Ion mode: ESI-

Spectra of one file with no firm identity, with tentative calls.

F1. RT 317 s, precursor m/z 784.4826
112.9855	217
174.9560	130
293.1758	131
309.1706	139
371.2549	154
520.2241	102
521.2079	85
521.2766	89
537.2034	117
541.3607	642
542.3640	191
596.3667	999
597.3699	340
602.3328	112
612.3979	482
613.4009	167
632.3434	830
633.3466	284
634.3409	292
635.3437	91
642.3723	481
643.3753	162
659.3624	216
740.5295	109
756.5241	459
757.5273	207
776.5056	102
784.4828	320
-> Best ion formula, uncertain: C37H66N7O11-. This scan alone may not settle the call.
Fragment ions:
784.4828 C37H66N7O11- precursor
659.3624 C29H51N6O11-
642.3723 C30H52N5O10-
634.3409 C26H48N7O11-
612.3979 C30H54N5O8-
596.3667 C29H50N5O8-
521.2766 C28H41O9-
371.2549 C19H35N2O5-
309.1706 C17H25O5-
293.1758 C17H25O4-

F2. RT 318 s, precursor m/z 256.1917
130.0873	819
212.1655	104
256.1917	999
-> Ion C14H26NO3-, likely [M-H]- of C14H27NO3; structure open. Class: Carboxylic acids and derivatives.
Fragment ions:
256.1917 C14H26NO3- precursor
212.1655 C12H22NO2-
130.0873 C6H12NO2-

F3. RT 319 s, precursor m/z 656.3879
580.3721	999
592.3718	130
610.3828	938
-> The ion is C31H54N5O10-.
Fragment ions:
610.3828 C30H52N5O8-
592.3718 C30H50N5O7-
580.3721 C29H50N5O7-

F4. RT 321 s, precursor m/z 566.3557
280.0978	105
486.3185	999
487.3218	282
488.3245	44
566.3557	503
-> Ion C28H48N5O7-, likely [M-H]- of C28H49N5O7; structure open. Class: Peptidomimetics. This scan alone may not settle the call.
Fragment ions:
566.3557 C28H48N5O7- precursor
486.3185 C24H44N3O7-
280.0978 C17H14NO3-
Structure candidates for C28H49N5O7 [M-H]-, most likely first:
Isariin C, CCCCCCC1CC(=O)NCC(=O)NC(C(C)C)C(=O)NC(CC(C)C)C(=O)NC(C)C(=O)NC(C)C(=O)O1: 0.27
CCCCCCC(C)C1CC(=O)NCC(=O)NC(C)C(=O)NC(CC(C)C)C(=O)NC(C)C(=O)NC(C)C(=O)O1 (in silico): 0.03
something else: 0.70

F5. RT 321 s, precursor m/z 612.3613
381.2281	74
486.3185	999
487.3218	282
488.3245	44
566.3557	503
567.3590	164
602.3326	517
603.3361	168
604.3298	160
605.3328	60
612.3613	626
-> The ion is C29H50N5O9-. This scan alone may not settle the call.
Fragment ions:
612.3613 C29H50N5O9- precursor
566.3557 C28H48N5O7-
486.3185 C24H44N3O7-
381.2281 C21H33O6-

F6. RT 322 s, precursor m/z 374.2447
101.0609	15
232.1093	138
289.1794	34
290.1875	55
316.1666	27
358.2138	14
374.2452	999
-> [M-H]- of C21H33N3O3; best candidate, uncertain: CC(C)(C)C(=O)Nc1cc(NC(=O)C(C)(C)C)cc(NC(=O)C(C)(C)C)c1.
Fragment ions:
374.2452 C21H32N3O3- precursor
358.2138 C20H28N3O3-
316.1666 C17H22N3O3-
290.1875 C16H24N3O2-
289.1794 C16H23N3O2-•
232.1093 C12H14N3O2-
101.0609 C5H9O2-
Structure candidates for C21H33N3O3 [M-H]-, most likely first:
CC(C)(C)C(=O)Nc1cc(NC(=O)C(C)(C)C)cc(NC(=O)C(C)(C)C)c1: 0.65
CC(C)(C)C(=O)Nc1ccc(NC(=O)C(C)(C)C)c(NC(=O)C(C)(C)C)c1: 0.03
something else: 0.32

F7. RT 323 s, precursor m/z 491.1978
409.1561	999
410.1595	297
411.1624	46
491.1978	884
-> Best ion formula, uncertain: C31H27N2O4-. This scan alone may not settle the call.
Fragment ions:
491.1978 C31H27N2O4- precursor
409.1561 C26H21N2O3-

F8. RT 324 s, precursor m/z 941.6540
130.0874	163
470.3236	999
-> The ion is C48H89N6O12-. This ion alone may not settle the call.
Fragment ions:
470.3236 C24H44N3O6-
130.0874 C6H12NO2-
